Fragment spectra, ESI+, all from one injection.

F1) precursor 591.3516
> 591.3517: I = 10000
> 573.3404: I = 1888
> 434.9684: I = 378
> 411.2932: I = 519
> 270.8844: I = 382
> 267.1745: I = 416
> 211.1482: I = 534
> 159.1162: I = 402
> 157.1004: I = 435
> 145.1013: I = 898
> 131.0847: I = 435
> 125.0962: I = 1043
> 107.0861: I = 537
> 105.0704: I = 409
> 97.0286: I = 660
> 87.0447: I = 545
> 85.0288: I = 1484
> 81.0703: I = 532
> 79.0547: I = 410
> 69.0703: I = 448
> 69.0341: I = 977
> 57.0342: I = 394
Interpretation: Likely formula C33H50O9 ([M+H]+, ion C33H51O9+). Likely class: Steroids and steroid derivatives. Observed at 1.9 min.
Peak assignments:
m/z 57.0342 C3H5O+
m/z 69.0341 C4H5O+
m/z 69.0703 C5H9+
m/z 79.0547 C6H7+
m/z 81.0703 C6H9+
m/z 85.0288 C4H5O2+
m/z 87.0447 C4H7O2+
m/z 97.0286 C5H5O2+
m/z 105.0704 C8H9+
m/z 107.0861 C8H11+
m/z 125.0962 C8H13O+
m/z 131.0847 C10H11+
m/z 145.1013 C11H13+
m/z 159.1162 C12H15+
m/z 211.1482 C16H19+
m/z 267.1745 C19H23O+
m/z 573.3404 C33H49O8+
m/z 591.3517 C33H51O9+ (precursor)

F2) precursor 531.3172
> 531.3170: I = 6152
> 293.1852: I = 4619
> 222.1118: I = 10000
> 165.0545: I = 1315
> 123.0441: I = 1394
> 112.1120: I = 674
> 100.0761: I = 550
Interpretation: Likely Kukoamine A, O=C(CCc1ccc(O)c(O)c1)NCCCNCCCCNCCCNC(=O)CCc1ccc(O)c(O)c1 (C28H42N4O6, [M+H]+). Likely class: Phenols. Observed at 1.7 min.
Peak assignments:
m/z 100.0761 C5H10NO+
m/z 112.1120 C7H14N+
m/z 123.0441 C7H7O2+
m/z 165.0545 C9H9O3+
m/z 293.1852 C16H25N2O3+
m/z 531.3170 C28H43N4O6+ (precursor)
Possible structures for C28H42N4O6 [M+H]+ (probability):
Kukoamine A, O=C(CCc1ccc(O)c(O)c1)NCCCNCCCCNCCCNC(=O)CCc1ccc(O)c(O)c1 (82%)
Kukoamine B, NCCCN(CCCCNCCCNC(=O)CCc1ccc(O)c(O)c1)C(=O)CCc1ccc(O)c(O)c1 (14%)
none of these (4%)

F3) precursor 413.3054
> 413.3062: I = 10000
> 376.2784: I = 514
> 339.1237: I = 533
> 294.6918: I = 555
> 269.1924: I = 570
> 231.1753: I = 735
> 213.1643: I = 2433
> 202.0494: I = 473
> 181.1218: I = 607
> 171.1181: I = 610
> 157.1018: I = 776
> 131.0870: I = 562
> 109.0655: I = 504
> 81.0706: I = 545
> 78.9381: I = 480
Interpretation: Ion formula probably C27H41O3+. Likely class: Steroids and steroid derivatives. Observed at 2.4 min.
Peak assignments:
m/z 81.0706 C6H9+
m/z 109.0655 C7H9O+
m/z 157.1018 C12H13+
m/z 171.1181 C13H15+
m/z 181.1218 C11H17O2+
m/z 213.1643 C16H21+
m/z 231.1753 C16H23O+
m/z 376.2784 C27H36O+•
m/z 413.3062 C27H41O3+ (precursor)
Possible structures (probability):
CC1CCC2(OC1)OC1CC3C4=CC=C5CC(O)CCC5(C)C4CCC3(C)C1C2C as [M+H]+ (16%)
Calcipotriol, C=C1C(=CC=C2CCCC3(C)C2CCC3C(C)C=CC(O)C2CC2)CC(O)CC1O as [M+H]+ (9%)
Ruscogenin, CC1CCC2(OC1)OC1CC3C4CC=C5CC(O)CC(O)C5(C)C4CCC3(C)C1C2C as [M+H-H2O]+ (7%)
CC1COC23OC4CC5C6CCC7CC(=O)CCC7(C)C6CCC5(C)C4C2(C)C3C1 as [M+H]+ (5%)
none of these (63%)

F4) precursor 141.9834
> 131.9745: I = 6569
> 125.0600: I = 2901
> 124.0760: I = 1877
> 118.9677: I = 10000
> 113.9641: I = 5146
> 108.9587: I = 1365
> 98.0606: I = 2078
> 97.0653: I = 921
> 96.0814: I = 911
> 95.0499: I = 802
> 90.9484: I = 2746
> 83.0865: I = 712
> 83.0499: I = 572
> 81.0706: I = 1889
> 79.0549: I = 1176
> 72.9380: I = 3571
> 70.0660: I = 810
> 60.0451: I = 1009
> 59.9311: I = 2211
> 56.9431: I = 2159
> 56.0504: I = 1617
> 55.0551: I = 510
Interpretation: Likely chromium adduct ion: CrC2H6N2O2+. Observed at 3.7 min.

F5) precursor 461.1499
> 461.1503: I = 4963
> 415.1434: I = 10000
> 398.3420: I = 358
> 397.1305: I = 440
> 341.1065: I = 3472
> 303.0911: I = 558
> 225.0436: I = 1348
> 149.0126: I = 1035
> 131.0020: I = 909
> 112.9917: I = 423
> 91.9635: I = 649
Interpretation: Precursor loses CH2O2 to 415.1434. Tentative formulas, best first: C21H25N4O6S+ (score 0.17, explains 75%). Observed at 2.5 min.

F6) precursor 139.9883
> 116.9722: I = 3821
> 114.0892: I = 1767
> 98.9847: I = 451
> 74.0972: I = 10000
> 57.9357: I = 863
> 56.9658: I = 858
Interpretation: Reads as inorganic or metal-containing ion. This scan alone may not settle the call. Observed at 3.3 min.

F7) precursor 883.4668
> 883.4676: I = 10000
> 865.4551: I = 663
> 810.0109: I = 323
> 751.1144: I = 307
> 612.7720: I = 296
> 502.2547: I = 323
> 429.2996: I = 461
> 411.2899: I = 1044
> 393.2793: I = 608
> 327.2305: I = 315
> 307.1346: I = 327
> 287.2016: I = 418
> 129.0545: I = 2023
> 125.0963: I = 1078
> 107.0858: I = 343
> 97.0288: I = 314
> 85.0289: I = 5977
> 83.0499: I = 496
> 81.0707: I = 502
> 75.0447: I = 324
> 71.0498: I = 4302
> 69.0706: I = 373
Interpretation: Composition C45H71O17+; not identified further. This scan alone may not settle the call. Observed at 1.9 min.
Peak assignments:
m/z 69.0706 C5H9+
m/z 71.0498 C4H7O+
m/z 75.0447 C3H7O2+
m/z 81.0707 C6H9+
m/z 83.0499 C5H7O+
m/z 85.0289 C4H5O2+
m/z 97.0288 C5H5O2+
m/z 107.0858 C8H11+
m/z 125.0963 C8H13O+
m/z 129.0545 C6H9O3+
m/z 287.2016 C19H27O2+
m/z 307.1346 C20H19O3+
m/z 327.2305 C22H31O2+
m/z 393.2793 C27H37O2+
m/z 411.2899 C27H39O3+
m/z 429.2996 C27H41O4+
m/z 865.4551 C45H69O16+
m/z 883.4676 C45H71O17+ (precursor)
Possible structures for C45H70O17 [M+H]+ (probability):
CC1CCC2(OC1)OC1CC3C4C(=O)C=C5CC(OC6OC(CO)C(OC7OC(C)C(O)C(O)C7O)C(O)C6OC6OC(C)C(O)C(O)C6O)CCC5(C)C4CCC3(C)C1C2C (16%)
CC1CCC2(OC1)OC1CC3C4CC=C5CC(OC6OC(CO)C(OC7OC(C)C(O)C(O)C7O)C(O)C6OC6OC(C)C(O)C(O)C6O)CCC5(C)C4CC(=O)C3(C)C1C2C (15%)
CC(C(=O)CCC(C)CO)=C1C(=O)CC2C3CCC4=CC(OC5OC(CO)C(O)C(OC6OC(C)C(O)C(O)C6O)C5OC5OC(C)C(O)C(O)C5O)CCC4(C)C3CCC12C (3%)
none of these (66%)

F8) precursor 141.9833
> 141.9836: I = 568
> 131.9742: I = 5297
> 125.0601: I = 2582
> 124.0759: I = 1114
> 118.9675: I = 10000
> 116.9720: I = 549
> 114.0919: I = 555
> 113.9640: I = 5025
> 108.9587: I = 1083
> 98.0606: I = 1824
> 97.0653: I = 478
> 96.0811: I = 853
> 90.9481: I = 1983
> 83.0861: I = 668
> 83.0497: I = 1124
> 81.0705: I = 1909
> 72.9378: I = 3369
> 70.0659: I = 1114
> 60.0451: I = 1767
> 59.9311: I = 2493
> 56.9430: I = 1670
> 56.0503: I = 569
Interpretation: Likely chromium adduct ion: CrC2H6N2O2+. Observed at 3.9 min.

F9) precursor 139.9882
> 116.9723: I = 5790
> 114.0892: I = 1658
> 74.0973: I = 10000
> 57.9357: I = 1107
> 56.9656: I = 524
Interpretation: Reads as inorganic or metal-containing ion. This scan alone may not settle the call. Observed at 4.0 min.

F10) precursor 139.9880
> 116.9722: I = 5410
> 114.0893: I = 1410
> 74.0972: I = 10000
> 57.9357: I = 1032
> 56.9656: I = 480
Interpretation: Reads as inorganic or metal-containing ion. This scan alone may not settle the call. Observed at 3.9 min.

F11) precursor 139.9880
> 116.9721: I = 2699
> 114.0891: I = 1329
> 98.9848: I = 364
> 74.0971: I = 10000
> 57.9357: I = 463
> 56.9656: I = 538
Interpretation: Reads as inorganic or metal-containing ion. This scan alone may not settle the call. Observed at 3.1 min.

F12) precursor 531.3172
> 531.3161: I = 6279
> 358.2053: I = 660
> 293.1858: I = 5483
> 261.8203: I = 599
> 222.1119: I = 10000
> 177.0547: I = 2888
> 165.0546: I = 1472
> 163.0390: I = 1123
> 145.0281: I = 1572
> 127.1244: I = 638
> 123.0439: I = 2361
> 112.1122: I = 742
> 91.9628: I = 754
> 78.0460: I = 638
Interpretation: Likely Kukoamine A, O=C(CCc1ccc(O)c(O)c1)NCCCNCCCCNCCCNC(=O)CCc1ccc(O)c(O)c1 (C28H42N4O6, [M+H]+). Likely class: Phenols. Observed at 2.0 min.
Peak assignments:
m/z 112.1122 C7H14N+
m/z 123.0439 C7H7O2+
m/z 145.0281 C9H5O2+
m/z 163.0390 C9H7O3+
m/z 165.0546 C9H9O3+
m/z 177.0547 C10H9O3+
m/z 222.1119 C12H16NO3+
m/z 293.1858 C16H25N2O3+
m/z 531.3161 C28H43N4O6+ (precursor)
Possible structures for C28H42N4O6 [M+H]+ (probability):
Kukoamine A, O=C(CCc1ccc(O)c(O)c1)NCCCNCCCCNCCCNC(=O)CCc1ccc(O)c(O)c1 (79%)
Kukoamine B, NCCCN(CCCCNCCCNC(=O)CCc1ccc(O)c(O)c1)C(=O)CCc1ccc(O)c(O)c1 (14%)
none of these (7%)

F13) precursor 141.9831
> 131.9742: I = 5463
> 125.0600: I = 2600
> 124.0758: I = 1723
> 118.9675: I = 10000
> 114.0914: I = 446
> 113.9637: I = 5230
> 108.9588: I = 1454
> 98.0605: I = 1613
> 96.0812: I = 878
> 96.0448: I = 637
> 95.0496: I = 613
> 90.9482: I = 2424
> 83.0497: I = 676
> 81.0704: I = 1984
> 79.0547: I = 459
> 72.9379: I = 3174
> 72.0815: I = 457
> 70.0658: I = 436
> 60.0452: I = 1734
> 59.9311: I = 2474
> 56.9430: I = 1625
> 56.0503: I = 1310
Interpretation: Likely chromium adduct ion: CrC2H6N2O2+. Observed at 4.0 min.

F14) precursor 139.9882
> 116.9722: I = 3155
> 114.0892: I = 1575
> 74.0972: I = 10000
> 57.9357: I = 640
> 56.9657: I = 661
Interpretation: Reads as inorganic or metal-containing ion. This scan alone may not settle the call. Observed at 3.0 min.

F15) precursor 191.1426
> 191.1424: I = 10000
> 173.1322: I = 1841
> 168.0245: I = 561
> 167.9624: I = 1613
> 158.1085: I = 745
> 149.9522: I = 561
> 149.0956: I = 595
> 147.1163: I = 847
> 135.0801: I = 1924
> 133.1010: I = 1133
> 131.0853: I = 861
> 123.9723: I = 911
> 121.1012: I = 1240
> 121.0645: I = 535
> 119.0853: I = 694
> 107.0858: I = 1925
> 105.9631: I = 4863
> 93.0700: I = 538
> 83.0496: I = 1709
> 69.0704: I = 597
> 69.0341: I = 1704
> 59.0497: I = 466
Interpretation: Likely formula C13H18O ([M+H]+, ion C13H19O+). Observed at 3.7 min.
Peak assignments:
m/z 59.0497 C3H7O+
m/z 69.0341 C4H5O+
m/z 69.0704 C5H9+
m/z 83.0496 C5H7O+
m/z 93.0700 C7H9+
m/z 107.0858 C8H11+
m/z 119.0853 C9H11+
m/z 121.0645 C8H9O+
m/z 121.1012 C9H13+
m/z 131.0853 C10H11+
m/z 133.1010 C10H13+
m/z 135.0801 C9H11O+
m/z 147.1163 C11H15+
m/z 149.0956 C10H13O+
m/z 158.1085 C12H14+•
m/z 173.1322 C13H17+
m/z 191.1424 C13H19O+ (precursor)
Possible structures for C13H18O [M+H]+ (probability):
Damascenone, CC=CC(=O)C1=C(C)C=CCC1(C)C (42%)
4-[(E)-but-2-enylidene]-3,5,5-trimethylcyclohex-2-en-1-one, CC=CC=C1C(C)=CC(=O)CC1(C)C (19%)
1,5,9-trimethylbicyclo[4.3.1]deca-4,8-dien-3-one, CC1=CC(=O)CC2(C)CC1CC=C2C (6%)
4,8,8a-trimethyl-1,4a,5,6-tetrahydronaphthalen-2-one, CC1=CC(=O)CC2(C)C(C)=CCCC12 (5%)
none of these (28%)

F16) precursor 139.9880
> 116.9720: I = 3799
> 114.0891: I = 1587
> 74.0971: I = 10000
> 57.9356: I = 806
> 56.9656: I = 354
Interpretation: Reads as inorganic or metal-containing ion. This scan alone may not settle the call. Observed at 4.1 min.

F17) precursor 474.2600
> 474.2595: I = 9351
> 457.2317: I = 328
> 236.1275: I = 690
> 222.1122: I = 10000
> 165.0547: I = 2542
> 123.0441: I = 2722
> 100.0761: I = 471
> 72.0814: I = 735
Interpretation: Likely Di-dihydrocaffeoyl spermidine, O=C(CCc1ccc(O)c(O)c1)NCCCCNCCCNC(=O)CCc1ccc(O)c(O)c1 (C25H35N3O6, [M+H]+). Likely class: Phenols. Observed at 1.8 min.
Peak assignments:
m/z 72.0814 C4H10N+
m/z 100.0761 C5H10NO+
m/z 123.0441 C7H7O2+
m/z 165.0547 C9H9O3+
m/z 222.1122 C12H16NO3+
m/z 236.1275 C13H18NO3+
m/z 474.2595 C25H36N3O6+ (precursor)
Possible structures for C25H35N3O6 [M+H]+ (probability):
Di-dihydrocaffeoyl spermidine, O=C(CCc1ccc(O)c(O)c1)NCCCCNCCCNC(=O)CCc1ccc(O)c(O)c1 (82%)
NCCCCN(CCCNC(=O)CCc1ccc(O)c(O)c1)C(=O)CCc1ccc(O)c(O)c1 (6%)
NCCCNCCCCN(C(=O)CCc1ccc(O)c(O)c1)C(=O)CCc1ccc(O)c(O)c1 (3%)
NCCCN(CCCCNC(=O)CCc1ccc(O)c(O)c1)C(=O)CCc1ccc(O)c(O)c1 (3%)
none of these (6%)

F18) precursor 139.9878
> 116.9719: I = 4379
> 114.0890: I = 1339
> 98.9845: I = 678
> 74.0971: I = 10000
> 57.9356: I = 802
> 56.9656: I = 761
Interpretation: Reads as inorganic or metal-containing ion. This scan alone may not settle the call. Observed at 3.5 min.

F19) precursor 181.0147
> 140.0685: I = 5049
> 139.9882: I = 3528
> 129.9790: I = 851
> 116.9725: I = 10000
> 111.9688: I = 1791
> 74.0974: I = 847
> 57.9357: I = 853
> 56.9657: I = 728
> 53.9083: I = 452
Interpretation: Reads as inorganic or metal-containing ion. Observed at 4.1 min.

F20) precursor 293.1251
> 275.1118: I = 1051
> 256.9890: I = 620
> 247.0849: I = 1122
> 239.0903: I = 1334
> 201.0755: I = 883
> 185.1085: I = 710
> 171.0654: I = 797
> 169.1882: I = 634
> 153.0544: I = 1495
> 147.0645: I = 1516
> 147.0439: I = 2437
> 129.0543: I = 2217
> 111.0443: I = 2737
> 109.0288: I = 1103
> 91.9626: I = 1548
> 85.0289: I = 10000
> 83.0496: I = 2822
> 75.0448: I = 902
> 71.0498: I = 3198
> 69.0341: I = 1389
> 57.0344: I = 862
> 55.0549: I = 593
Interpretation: Ion formula probably C12H21O8+. This scan alone may not settle the call. Observed at 2.0 min.
Peak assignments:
m/z 55.0549 C4H7+
m/z 57.0344 C3H5O+
m/z 69.0341 C4H5O+
m/z 71.0498 C4H7O+
m/z 75.0448 C3H7O2+
m/z 83.0496 C5H7O+
m/z 85.0289 C4H5O2+
m/z 109.0288 C6H5O2+
m/z 111.0443 C6H7O2+
m/z 129.0543 C6H9O3+
m/z 147.0439 C9H7O2+
m/z 147.0645 C6H11O4+
m/z 153.0544 C8H9O3+
m/z 171.0654 C8H11O4+
m/z 201.0755 C9H13O5+
m/z 239.0903 C12H15O5+
m/z 275.1118 C12H19O7+

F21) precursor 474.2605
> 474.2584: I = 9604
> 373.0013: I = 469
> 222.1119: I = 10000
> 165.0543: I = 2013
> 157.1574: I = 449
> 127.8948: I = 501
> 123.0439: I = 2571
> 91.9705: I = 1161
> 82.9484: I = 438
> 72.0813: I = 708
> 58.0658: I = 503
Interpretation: Likely Di-dihydrocaffeoyl spermidine, O=C(CCc1ccc(O)c(O)c1)NCCCCNCCCNC(=O)CCc1ccc(O)c(O)c1 (C25H35N3O6, [M+H]+). Likely class: Phenols. Observed at 1.9 min.
Peak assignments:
m/z 58.0658 C3H8N+
m/z 72.0813 C4H10N+
m/z 123.0439 C7H7O2+
m/z 165.0543 C9H9O3+
m/z 222.1119 C12H16NO3+
m/z 474.2584 C25H36N3O6+ (precursor)
Possible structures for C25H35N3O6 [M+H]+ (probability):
Di-dihydrocaffeoyl spermidine, O=C(CCc1ccc(O)c(O)c1)NCCCCNCCCNC(=O)CCc1ccc(O)c(O)c1 (80%)
NCCCCN(CCCNC(=O)CCc1ccc(O)c(O)c1)C(=O)CCc1ccc(O)c(O)c1 (6%)
NCCCNCCCCN(C(=O)CCc1ccc(O)c(O)c1)C(=O)CCc1ccc(O)c(O)c1 (3%)
NCCCN(CCCCNC(=O)CCc1ccc(O)c(O)c1)C(=O)CCc1ccc(O)c(O)c1 (3%)
none of these (8%)

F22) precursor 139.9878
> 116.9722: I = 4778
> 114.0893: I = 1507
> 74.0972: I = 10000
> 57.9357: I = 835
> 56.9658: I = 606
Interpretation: Reads as inorganic or metal-containing ion. This scan alone may not settle the call. Observed at 3.7 min.

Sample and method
Organism or sample type: Solanum tuberosum
MS platform: Orbitrap
Extract: methanol with 1% acetic acid
Material: tuber skin (periderm)
Accession: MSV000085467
